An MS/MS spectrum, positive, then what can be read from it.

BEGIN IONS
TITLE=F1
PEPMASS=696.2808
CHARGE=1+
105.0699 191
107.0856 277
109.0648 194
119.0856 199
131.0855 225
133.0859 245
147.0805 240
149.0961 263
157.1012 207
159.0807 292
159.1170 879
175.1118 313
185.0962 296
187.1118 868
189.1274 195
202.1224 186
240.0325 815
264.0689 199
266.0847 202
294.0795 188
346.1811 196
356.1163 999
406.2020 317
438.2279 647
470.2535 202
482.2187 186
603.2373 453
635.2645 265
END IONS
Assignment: Small ions: 159.1170 C12H15+, 157.1012 C12H13+, 149.0961 C10H13O+, 131.0855 C10H11+, 119.0856 C9H11+, 107.0856 C8H11+, 105.0699 C8H9+. tR 3.2 min.

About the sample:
Sample origin: Streptomyces sp.
Acquired on: Q Exactive
Run details: extract: methanol; time: 14 days; method: C18 reversed phase, positive mode DDA, Q Exactive; medium: ISP-2 agar; material: culture extract
Dataset: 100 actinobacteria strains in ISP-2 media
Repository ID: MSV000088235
